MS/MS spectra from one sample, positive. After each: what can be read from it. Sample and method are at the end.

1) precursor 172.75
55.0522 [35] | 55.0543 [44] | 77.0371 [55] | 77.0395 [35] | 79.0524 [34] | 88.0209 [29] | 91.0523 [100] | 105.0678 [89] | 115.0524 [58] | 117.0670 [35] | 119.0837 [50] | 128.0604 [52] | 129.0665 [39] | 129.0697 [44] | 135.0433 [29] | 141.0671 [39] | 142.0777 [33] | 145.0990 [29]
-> Not annotated. RT 21.8 min.

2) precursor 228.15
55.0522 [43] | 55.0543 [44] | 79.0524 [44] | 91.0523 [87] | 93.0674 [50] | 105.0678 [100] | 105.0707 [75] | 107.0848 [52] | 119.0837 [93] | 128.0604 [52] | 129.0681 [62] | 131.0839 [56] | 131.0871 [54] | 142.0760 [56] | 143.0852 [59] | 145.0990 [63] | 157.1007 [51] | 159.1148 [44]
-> Small ions: 55.0543 C4H7+. RT 21.8 min.

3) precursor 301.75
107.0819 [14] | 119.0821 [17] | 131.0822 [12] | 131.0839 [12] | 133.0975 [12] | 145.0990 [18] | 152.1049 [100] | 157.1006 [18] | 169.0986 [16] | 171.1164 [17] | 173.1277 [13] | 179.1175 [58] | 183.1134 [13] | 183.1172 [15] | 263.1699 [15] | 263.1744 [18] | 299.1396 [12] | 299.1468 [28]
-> No annotation. RT 21.8 min.

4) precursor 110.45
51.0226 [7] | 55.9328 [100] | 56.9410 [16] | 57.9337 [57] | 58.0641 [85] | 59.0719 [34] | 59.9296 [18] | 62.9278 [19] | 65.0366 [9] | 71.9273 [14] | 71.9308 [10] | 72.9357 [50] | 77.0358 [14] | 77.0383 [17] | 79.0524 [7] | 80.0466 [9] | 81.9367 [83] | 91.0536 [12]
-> Unknown. RT 21.8 min.

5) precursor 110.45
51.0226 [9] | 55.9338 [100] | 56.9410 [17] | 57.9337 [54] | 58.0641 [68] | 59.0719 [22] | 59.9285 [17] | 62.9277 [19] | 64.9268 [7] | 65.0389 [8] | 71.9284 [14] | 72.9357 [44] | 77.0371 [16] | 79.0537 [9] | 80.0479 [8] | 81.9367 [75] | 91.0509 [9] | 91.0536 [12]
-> No confident match or formula. RT 21.8 min.

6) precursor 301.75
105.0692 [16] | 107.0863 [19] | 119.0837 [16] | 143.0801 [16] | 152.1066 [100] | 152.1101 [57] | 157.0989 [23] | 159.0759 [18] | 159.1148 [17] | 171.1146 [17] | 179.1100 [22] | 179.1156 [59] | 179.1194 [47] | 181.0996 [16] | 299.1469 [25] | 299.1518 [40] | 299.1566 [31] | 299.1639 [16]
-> No annotation. RT 21.8 min.

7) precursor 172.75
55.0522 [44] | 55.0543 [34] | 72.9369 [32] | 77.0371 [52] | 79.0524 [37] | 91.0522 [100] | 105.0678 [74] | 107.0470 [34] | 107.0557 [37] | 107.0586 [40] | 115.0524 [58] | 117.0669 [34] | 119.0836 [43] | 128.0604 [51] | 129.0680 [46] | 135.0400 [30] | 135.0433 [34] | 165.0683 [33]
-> No annotation. RT 21.8 min.

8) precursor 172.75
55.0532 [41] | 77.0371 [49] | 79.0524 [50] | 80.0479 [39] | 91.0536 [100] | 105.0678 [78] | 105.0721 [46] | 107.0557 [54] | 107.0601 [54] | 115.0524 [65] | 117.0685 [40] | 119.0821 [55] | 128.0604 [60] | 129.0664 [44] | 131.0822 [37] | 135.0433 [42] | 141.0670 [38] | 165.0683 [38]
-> Not annotated. RT 21.8 min.

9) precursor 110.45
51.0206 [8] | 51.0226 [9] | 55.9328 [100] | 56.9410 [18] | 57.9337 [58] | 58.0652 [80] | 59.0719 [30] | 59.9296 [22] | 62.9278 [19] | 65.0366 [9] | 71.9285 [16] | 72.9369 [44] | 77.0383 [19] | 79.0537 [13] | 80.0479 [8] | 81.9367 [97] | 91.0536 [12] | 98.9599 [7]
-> Unknown. RT 21.8 min.

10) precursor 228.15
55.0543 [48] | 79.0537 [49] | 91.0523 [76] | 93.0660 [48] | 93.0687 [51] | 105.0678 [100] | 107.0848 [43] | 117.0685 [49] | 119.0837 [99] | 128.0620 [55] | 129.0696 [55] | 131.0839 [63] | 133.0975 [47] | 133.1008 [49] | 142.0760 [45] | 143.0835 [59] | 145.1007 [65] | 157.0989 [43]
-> Small ions: 129.0696 C10H9+, 55.0543 C4H7+. RT 21.8 min.

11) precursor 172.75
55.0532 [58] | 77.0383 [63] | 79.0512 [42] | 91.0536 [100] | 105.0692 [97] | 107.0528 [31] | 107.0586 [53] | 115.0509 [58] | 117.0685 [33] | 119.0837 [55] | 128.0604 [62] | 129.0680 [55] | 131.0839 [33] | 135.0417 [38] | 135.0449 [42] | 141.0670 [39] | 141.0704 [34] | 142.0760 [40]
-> Unknown. RT 21.8 min.

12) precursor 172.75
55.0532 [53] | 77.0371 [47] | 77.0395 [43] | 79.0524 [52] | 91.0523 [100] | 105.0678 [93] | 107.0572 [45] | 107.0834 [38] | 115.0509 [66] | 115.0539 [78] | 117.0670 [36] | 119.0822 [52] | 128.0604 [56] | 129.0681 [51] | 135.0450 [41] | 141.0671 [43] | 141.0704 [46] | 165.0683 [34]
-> No annotation. RT 21.8 min.

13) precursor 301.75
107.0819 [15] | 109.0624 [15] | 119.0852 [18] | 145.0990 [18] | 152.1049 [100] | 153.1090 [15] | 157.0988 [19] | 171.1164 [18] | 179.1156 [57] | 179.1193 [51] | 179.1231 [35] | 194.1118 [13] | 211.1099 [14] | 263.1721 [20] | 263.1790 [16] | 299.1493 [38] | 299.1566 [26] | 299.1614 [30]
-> No confident match or formula. RT 21.8 min.

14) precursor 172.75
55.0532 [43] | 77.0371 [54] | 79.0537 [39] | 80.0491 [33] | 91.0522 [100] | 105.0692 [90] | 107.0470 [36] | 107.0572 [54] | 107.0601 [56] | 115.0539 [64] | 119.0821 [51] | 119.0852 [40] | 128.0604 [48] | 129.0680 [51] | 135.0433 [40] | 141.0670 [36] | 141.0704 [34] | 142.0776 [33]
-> Unassigned. RT 21.8 min.

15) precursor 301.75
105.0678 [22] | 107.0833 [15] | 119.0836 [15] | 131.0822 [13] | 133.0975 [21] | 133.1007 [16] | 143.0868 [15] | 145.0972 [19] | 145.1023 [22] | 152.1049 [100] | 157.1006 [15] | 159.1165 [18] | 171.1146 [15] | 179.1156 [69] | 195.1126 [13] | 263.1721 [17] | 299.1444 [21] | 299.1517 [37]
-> Unknown. RT 21.8 min.

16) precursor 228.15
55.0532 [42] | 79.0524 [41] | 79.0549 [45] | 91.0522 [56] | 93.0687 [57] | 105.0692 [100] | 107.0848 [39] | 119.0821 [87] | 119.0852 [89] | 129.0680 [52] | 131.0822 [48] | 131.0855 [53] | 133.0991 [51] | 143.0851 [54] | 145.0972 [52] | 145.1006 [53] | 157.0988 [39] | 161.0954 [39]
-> Small ions: 131.0855 C10H11+, 119.0852 C9H11+. RT 21.8 min.

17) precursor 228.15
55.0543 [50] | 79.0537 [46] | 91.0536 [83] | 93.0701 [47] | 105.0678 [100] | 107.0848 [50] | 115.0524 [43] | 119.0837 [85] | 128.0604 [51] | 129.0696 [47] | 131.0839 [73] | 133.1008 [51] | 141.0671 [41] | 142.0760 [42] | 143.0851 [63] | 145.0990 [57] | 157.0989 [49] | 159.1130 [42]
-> Small ions: 129.0696 C10H9+, 93.0701 C7H9+, 55.0543 C4H7+. RT 21.8 min.

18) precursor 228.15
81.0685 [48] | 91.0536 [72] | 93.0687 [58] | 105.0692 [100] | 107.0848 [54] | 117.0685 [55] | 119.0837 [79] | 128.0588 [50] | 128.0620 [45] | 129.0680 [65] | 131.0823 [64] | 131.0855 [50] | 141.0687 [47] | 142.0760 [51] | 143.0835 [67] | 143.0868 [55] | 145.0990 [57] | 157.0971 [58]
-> Small ions: 131.0855 C10H11+. RT 21.8 min.

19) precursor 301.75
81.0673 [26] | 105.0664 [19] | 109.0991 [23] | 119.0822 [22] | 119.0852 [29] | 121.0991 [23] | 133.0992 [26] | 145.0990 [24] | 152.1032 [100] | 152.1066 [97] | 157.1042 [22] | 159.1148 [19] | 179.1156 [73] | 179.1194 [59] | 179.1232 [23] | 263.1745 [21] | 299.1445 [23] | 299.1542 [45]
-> Not annotated. RT 21.8 min.

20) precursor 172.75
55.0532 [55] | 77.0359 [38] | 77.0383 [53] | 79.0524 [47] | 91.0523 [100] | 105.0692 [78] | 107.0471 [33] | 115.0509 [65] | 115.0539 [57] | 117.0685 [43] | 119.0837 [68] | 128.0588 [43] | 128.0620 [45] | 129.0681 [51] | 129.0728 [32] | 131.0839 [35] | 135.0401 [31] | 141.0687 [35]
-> Not annotated. RT 21.8 min.

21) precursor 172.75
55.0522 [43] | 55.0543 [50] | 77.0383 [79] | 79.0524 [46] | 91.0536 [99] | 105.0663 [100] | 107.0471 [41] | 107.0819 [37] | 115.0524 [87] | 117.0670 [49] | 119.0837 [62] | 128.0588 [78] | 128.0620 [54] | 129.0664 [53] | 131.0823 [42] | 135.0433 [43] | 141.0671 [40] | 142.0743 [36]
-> No annotation. RT 21.8 min.

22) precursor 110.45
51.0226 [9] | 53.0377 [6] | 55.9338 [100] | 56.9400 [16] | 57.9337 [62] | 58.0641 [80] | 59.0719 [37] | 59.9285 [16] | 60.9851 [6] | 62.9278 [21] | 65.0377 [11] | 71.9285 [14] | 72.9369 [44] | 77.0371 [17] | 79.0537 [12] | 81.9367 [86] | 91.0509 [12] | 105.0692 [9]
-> No confident match or formula. RT 21.8 min.

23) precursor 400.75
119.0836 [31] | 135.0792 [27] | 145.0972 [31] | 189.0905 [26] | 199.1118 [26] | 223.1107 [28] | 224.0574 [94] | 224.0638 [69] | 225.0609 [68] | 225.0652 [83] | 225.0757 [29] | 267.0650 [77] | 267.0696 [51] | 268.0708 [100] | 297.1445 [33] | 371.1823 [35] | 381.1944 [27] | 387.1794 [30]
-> Unknown. RT 21.8 min.

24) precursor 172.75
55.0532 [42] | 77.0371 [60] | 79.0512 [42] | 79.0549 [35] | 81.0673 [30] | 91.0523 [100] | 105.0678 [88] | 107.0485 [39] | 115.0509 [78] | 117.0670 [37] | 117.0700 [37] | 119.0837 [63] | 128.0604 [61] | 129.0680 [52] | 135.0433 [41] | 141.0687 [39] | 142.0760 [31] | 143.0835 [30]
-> Not annotated. RT 21.8 min.

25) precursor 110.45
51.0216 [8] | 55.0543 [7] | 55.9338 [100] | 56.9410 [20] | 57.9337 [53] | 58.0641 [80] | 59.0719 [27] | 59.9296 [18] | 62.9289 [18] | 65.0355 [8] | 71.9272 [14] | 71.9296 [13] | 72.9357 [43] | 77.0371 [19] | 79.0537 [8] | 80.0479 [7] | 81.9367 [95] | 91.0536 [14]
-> No confident match or formula. RT 21.8 min.

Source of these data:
Source given for the study: Water
Study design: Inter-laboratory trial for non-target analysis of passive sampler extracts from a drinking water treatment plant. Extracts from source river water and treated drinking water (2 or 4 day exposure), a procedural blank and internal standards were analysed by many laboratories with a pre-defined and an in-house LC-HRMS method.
Material: drinking water passive sampler extract
Method: in-house method, reversed-phase LC-HRMS
Keywords: Network
